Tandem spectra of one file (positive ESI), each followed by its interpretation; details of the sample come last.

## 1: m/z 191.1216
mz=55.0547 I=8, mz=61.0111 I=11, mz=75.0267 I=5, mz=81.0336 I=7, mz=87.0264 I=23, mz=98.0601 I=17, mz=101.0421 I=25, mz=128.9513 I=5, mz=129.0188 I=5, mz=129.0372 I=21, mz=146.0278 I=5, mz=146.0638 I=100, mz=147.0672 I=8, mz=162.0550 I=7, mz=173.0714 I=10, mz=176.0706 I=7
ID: Neutral losses: C2H7N to 146.0638. Ranked ion formulas (unconfirmed): C8H19N2OS+ 0.53. If right, neutral C8H18N2OS, [M+H]+. If C8H19N2OS+: fragment formulas: 146.0638 C6H12NOS+, 101.0421 C5H9S+, 98.0601 C5H8NO+, 87.0264 C4H7S+, 81.0336 C5H5O+, 75.0267 C3H7S+, 61.0111 C2H5S+, 55.0547 C4H7+. Retention 28 s.

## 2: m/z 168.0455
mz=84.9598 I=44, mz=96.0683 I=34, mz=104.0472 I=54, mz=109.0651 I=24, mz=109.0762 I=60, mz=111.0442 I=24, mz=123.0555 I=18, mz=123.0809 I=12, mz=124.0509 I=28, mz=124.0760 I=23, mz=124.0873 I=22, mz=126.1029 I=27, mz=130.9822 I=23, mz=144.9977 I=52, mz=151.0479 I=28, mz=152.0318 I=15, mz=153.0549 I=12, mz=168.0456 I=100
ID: Ion formula C6H11NNaOS+; adduct and structure open. Another ion of the same compound would help confirm this. Some main peaks are unassigned, so the spectrum may be mixed. Retention 27 s.

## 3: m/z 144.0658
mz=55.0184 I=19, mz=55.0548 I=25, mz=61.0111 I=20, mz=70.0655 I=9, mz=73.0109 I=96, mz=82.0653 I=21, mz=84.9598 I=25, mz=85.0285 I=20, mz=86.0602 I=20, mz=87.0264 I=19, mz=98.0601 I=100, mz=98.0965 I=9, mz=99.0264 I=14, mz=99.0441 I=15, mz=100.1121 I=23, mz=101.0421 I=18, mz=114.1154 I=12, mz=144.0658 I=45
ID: Ion formula C6H10NO3+; adduct and structure open. Retention 25 s.

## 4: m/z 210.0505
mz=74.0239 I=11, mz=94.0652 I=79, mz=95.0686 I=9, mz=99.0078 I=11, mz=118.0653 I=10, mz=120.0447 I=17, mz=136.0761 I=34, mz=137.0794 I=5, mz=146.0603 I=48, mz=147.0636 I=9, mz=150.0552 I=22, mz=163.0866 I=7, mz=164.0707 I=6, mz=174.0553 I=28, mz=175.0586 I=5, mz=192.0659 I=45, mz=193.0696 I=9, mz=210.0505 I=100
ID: Low-mass fragments fit 99.0078 C4H3O3+, 74.0239 C2H4NO2+. Retention 31 s.

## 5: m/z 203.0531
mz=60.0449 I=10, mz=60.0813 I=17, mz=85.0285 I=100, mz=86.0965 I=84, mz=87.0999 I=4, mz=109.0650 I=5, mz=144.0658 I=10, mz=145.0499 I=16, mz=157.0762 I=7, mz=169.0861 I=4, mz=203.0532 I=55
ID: Low-mass fragments fit 157.0762 C10H9N2+, 60.0449 C2H6NO+. Retention 25 s.

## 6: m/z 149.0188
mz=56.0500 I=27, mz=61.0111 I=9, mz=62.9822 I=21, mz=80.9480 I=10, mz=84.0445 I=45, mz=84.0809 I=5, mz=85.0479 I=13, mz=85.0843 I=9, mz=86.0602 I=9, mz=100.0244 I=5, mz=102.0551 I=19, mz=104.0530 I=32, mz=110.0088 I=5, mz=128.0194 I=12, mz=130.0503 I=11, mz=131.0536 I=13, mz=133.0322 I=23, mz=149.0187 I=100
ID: No confident match or formula. Retention 25 s.

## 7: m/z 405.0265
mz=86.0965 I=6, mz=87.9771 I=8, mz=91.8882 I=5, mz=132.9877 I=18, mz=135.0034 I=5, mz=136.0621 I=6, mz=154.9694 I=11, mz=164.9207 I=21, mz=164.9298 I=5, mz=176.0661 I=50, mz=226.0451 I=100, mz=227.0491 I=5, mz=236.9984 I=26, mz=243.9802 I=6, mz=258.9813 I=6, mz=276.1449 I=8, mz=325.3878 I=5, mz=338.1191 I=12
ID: Low-mass fragments fit 136.0621 C5H6N5+, 86.0965 C5H12N+. Retention 21 s.

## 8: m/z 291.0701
mz=159.0278 I=100 assignment=C5H4N4NaO+, mz=160.0310 I=6, mz=164.9206 I=15, mz=176.0661 I=13 assignment=C5H10N3O4+, mz=291.0701 I=9 assignment=C10H12N4NaO5+ precursor
ID: Likely Inosine, O=c1nc[nH]c2c1ncn2C1OC(CO)C(O)C1O (C10H12N4O5, [M+Na]+). Likely class: Purine nucleosides. Retention 23 s.
Structure candidates for C10H12N4O5 [M+Na]+, most likely first: Inosine, O=c1nc[nH]c2c1ncn2C1OC(CO)C(O)C1O, p=0.83 | Allopurinol riboside, OCC1OC(n2ncc3c(O)ncnc32)C(O)C1O, p=0.03 | other, p=0.14

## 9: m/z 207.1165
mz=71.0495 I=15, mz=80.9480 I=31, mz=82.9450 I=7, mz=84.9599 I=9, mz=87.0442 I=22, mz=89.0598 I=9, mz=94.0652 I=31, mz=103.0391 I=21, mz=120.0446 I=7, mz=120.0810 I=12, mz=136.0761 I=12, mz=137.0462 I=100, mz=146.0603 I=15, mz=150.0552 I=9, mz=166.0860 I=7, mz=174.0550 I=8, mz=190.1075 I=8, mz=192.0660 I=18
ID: Low-mass fragments fit 89.0598 C4H9O2+, 87.0442 C4H7O2+, 71.0495 C4H7O+. Retention 35 s.

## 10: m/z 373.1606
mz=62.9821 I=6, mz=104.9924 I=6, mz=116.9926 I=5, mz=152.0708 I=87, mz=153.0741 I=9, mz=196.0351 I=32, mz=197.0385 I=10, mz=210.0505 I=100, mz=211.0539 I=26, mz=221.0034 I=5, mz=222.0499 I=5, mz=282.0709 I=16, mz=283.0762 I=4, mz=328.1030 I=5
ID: Best ion formula, uncertain: C16H25N2O8+. A better scan would help confirm this. Retention 29 s.

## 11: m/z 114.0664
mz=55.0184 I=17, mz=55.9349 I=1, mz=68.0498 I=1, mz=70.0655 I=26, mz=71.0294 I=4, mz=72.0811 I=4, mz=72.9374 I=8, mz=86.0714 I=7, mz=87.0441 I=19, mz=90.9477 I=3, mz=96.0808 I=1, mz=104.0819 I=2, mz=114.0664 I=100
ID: Ion formula C4H8N3O+; adduct and structure open. Retention 26 s.

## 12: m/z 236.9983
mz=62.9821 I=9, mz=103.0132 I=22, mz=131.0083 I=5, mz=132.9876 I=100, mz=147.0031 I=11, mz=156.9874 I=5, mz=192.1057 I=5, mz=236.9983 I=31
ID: Reads as inorganic or metal-containing ion. A better scan would help confirm this. Retention 21 s.

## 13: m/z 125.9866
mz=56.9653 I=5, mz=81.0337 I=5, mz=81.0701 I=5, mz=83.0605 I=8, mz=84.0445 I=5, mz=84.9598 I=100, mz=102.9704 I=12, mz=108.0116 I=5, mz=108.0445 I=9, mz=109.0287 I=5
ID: Likely calcium adduct ion: CaC3H4NO2+. Retention 26 s.

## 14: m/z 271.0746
mz=140.0168 I=100 assignment=C6H6NOS+, mz=141.0202 I=7, mz=152.0708 I=7 assignment=C8H10NO2+, mz=166.0323 I=9 assignment=C8H8NOS+, mz=182.0273 I=67 assignment=C8H8NO2S+ (loss of C3H7NO2), mz=183.0310 I=7, mz=208.0430 I=32 assignment=C10H10NO2S+ (loss of CH5NO2), mz=209.0463 I=4, mz=225.0693 I=5 assignment=C10H13N2O2S+ (loss of CH2O2), mz=254.0482 I=4 assignment=C11H12NO4S+ (loss of NH3), mz=271.0749 I=9 assignment=C11H15N2O4S+ precursor
ID: Likely 3-(Cystein-S-yl)paracetamol, CC(=O)Nc1ccc(O)c(SCC(N)C(=O)O)c1 (C11H14N2O4S, [M+H]+). Likely class: Carboxylic acids and derivatives. Retention 32 s.
Structure candidates for C11H14N2O4S [M+H]+, most likely first: 3-(Cystein-S-yl)paracetamol, CC(=O)Nc1ccc(O)c(SCC(N)C(=O)O)c1, p=0.76 | other, p=0.24

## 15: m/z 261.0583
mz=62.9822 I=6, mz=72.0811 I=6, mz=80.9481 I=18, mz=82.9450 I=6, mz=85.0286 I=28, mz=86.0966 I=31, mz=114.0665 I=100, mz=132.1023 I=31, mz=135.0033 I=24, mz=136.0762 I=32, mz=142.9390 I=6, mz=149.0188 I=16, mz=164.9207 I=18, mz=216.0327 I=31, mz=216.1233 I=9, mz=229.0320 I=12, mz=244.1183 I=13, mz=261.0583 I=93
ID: Neutral losses: CH4O to 229.0320. Low-mass fragments fit 114.0665 C4H8N3O+, 85.0286 C4H5O2+. Retention 21 s.

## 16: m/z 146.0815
mz=84.0445 I=54 assignment=C4H6NO+ (loss of C2H6O2), mz=84.0809 I=44 assignment=C5H10N+ (loss of CH2O3), mz=86.0601 I=100 assignment=C4H8NO+ (loss of C2H4O2), mz=87.0441 I=7 assignment=C4H7O2+ (loss of C2H5NO), mz=87.0635 I=5, mz=130.0502 I=51 assignment=C5H8NO3+ (loss of CH4), mz=130.0866 I=21
ID: Likely 4-acetamidobutanoate, CC(=O)NCCCC(=O)O (C6H11NO3, [M+H]+). Likely class: Carboxylic acids and derivatives. Retention 24 s.
Structure candidates for C6H11NO3 [M+H]+, most likely first: 4-acetamidobutanoate, CC(=O)NCCCC(=O)O, p=0.83 | other, p=0.17

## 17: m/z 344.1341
mz=97.0285 I=10 assignment=C5H5O2+, mz=123.0443 I=11 assignment=C7H7O2+, mz=127.0393 I=10 assignment=C6H7O3+, mz=136.0761 I=27 assignment=C8H10NO+, mz=147.0444 I=11 assignment=C9H7O2+, mz=148.0760 I=27 assignment=C9H10NO+, mz=152.0708 I=18 assignment=C8H10NO2+, mz=164.9207 I=23, mz=165.0549 I=31 assignment=C9H9O3+, mz=176.0661 I=16, mz=182.0816 I=30 assignment=C9H12NO3+, mz=194.0818 I=11 assignment=C10H12NO3+, mz=226.0453 I=9, mz=280.1181 I=45 assignment=C14H18NO5+ (loss of CH2O2 + H2O), mz=308.1130 I=62 assignment=C15H18NO6+ (loss of 2 H2O), mz=309.1165 I=11, mz=326.1236 I=100 assignment=C15H20NO7+ (loss of H2O), mz=327.1269 I=18
ID: [M+H]+ of C15H21NO8; probably N-Fructosyl tyrosine, O=C(O)C(Cc1ccc(O)cc1)NCC1(O)OC(CO)C(O)C1O or a near isomer. Likely class: Carboxylic acids and derivatives. Retention 21 s.
Structure candidates for C15H21NO8 [M+H]+, most likely first: N-Fructosyl tyrosine, O=C(O)C(Cc1ccc(O)cc1)NCC1(O)OC(CO)C(O)C1O, p=0.26 | N-(1-deoxy-fructopyranos-1-yl)-tyrosine betaine, O=C(O)C(Cc1ccc(O)cc1)NCC1(O)OCC(O)C(O)C1O, p=0.15 | O=C(O)C(Cc1ccc(O)cc1)NCC(=O)C(O)C(O)C(O)CO, p=0.03 | other, p=0.56

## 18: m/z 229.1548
mz=58.0656 I=1 assignment=C3H8N+, mz=60.0812 I=3 assignment=C3H10N+ protonated trimethylamine, mz=70.0654 I=9 assignment=C4H8N+ pyrrolinium (proline/pyrrolidine immonium), mz=84.0809 I=1 assignment=C5H10N+, mz=98.0965 I=1 assignment=C6H12N+, mz=100.0758 I=1 assignment=C5H10NO+, mz=114.0552 I=1 assignment=C5H8NO2+, mz=114.0664 I=1, mz=116.0708 I=1 assignment=C5H10NO2+, mz=124.0761 I=1 assignment=C7H10NO+, mz=127.0327 I=1, mz=142.0866 I=13 assignment=C7H12NO2+ (loss of C4H9NO), mz=143.0898 I=1, mz=170.0811 I=1 assignment=C8H12NO3+ (loss of C3H9N), mz=172.0347 I=1, mz=229.1548 I=100 assignment=C11H21N2O3+ precursor
ID: Likely Tmap, CC(C(=O)N1CCCC1C(=O)[O-])[N+](C)(C)C (C11H21N2O3, [M]+). Likely class: Carboxylic acids and derivatives. Retention 20 s.
Structure candidates for C11H20N2O3 [M]+, most likely first: Tmap, CC(C(=O)N1CCCC1C(=O)[O-])[N+](C)(C)C, p=0.70 | other, p=0.30

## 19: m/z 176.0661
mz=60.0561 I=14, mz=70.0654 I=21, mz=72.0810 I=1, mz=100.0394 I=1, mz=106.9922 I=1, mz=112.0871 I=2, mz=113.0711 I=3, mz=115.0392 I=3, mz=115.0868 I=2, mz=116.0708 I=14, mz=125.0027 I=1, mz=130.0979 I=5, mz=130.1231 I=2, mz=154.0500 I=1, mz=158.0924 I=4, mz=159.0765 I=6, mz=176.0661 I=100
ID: Low-mass fragments fit 113.0711 C5H9N2O+. Retention 23 s.

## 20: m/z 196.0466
mz=80.9480 I=77, mz=82.0653 I=16 assignment=C5H8N+, mz=85.0108 I=13 assignment=C4H5S+, mz=85.0285 I=22 assignment=C4H5O2+, mz=87.0264 I=57 assignment=C4H7S+, mz=98.0602 I=17 assignment=C5H8NO+ (loss of CH6OS2), mz=100.0758 I=11 assignment=C5H10NO+ (loss of CH4OS2), mz=112.0218 I=53 assignment=C5H6NS+ (loss of CH8O2S), mz=114.0374 I=59 assignment=C5H8NS+ (loss of CH6O2S), mz=126.9724 I=10, mz=127.0394 I=11, mz=128.0531 I=77 assignment=C6H10NS+ (loss of H4O2S), mz=130.0325 I=32 assignment=C5H8NOS+ (loss of CH6OS), mz=132.0481 I=100 assignment=C5H10NOS+ (loss of CH4OS), mz=144.9977 I=12, mz=160.0251 I=23 assignment=C6H10NS2+ (loss of 2 H2O), mz=172.9927 I=19, mz=196.0466 I=15 assignment=C6H14NO2S2+ precursor
ID: Likely formula C6H13NO2S2 ([M+H]+, ion C6H14NO2S2+). Retention 25 s.

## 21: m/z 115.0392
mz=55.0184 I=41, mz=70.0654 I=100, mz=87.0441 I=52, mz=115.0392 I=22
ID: Neutral losses: CO to 87.0441, C2H4O2 to 55.0184. Low-mass fragments fit 87.0441 C4H7O2+, 55.0184 C3H3O+. Retention 24 s.

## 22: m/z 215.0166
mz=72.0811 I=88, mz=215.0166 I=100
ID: Best ion formula, uncertain: C6H8NaO7+. A better scan would help confirm this. Retention 20 s.

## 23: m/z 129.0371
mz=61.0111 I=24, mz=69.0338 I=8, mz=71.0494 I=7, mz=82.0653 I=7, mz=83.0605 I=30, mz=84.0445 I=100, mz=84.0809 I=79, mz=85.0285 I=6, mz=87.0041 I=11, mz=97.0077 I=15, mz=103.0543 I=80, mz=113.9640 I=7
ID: Low-mass fragments fit 83.0605 C4H7N2+, 71.0494 C4H7O+, 69.0338 C4H5O+. Retention 30 s.

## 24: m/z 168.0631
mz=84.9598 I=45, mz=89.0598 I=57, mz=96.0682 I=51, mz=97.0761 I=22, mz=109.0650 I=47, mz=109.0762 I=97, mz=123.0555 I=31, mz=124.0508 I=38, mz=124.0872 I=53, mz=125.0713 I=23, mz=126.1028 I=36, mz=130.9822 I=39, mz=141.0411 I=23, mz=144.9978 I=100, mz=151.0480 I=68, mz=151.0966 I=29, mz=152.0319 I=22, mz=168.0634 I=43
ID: Ion formula C6H11NNaO3+; adduct and structure open. Another ion of the same compound would help confirm this. Some main peaks are unassigned, so the spectrum may be mixed. Retention 25 s.

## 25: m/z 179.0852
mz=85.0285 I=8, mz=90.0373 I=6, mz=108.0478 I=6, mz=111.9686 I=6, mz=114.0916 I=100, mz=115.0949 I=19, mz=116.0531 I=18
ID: Ranked ion formulas (unconfirmed): C6H15N2O2S+ 0.60. If right, neutral C6H14N2O2S, [M+H]+. If C6H15N2O2S+: assigned ions: 116.0531 C5H10NS+, 114.0916 C6H12NO+, 108.0478 C3H10NOS+, 90.0373 C3H8NS+, 85.0285 C4H5O2+. Retention 35 s.

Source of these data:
Organism: Homo sapiens
MS platform: Q Exactive
Study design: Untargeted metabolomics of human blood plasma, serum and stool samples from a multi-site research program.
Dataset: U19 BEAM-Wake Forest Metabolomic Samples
